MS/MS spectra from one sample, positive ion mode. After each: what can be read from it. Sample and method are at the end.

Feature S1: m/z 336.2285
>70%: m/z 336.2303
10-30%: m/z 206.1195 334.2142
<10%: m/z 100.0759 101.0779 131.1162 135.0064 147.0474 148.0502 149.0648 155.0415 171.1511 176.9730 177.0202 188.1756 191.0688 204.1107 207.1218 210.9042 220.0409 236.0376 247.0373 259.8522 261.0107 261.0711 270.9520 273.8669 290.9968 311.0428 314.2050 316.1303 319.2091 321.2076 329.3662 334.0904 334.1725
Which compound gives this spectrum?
Ion formula C18H30N3O3+; adduct and structure open. This scan alone may not settle the call. Elutes at 1.4 min.

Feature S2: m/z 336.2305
>70%: m/z 336.2265 [C18H30N3O3+ precursor]
30-70%: m/z 206.1184 [C12H16NO2+] 334.2146
10-30%: m/z 147.0445 [C9H7O2+] 188.1778
<10%: m/z 100.0751 [C5H10NO+] 107.0459 114.0920 [C6H12NO+] 119.0478 130.0680 131.9992 143.1199 145.9610 148.0458 149.0612 [C9H9O2+] 163.0784 171.1519 172.1517 173.0121 190.0531 204.1015 205.1064 205.1339 206.2551 207.1201 208.1191 219.0203 239.0231 257.9706 269.0861 316.2268 317.1763 319.2083 331.2247 334.1493
Which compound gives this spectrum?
Ion formula probably C18H30N3O3+. Elutes at 1.4 min.
Chance of each structure for C18H29N3O3 [M+H]+: CC(=O)NCCCCNCCCNC(=O)CCc1ccc(O)cc1 (in silico), p=12% | CC(=O)NCCCCNCCCNC(=O)CCc1ccccc1O (in silico), p=3% | other, p=85%

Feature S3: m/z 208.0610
>70%: m/z 162.0551 [C9H8NO2+ (loss of CH2O2)]
30-70%: m/z 190.0518 [C10H8NO3+ (loss of H2O)] 208.0607 [C10H10NO4+ precursor]
10-30%: m/z 163.0586
<10%: m/z 84.9587 105.0282 116.0527 144.0412 145.0476 162.1092 163.9412 167.0130 174.9862 177.0409 183.9836 184.9821 185.0444 190.0234 201.1245 204.0529
Which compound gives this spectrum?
Likely formula C10H9NO4 ([M+H]+, ion C10H10NO4+). This scan alone may not settle the call. Elutes at 1.4 min.

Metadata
Sample origin: Homo sapiens
MS platform: impact
Clinical group: healthy
Method: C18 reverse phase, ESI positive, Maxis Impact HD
Material: feces
Extract: ethanol-water (9:1)
Time: day 18
Dataset: Malawi Legume Study
Repository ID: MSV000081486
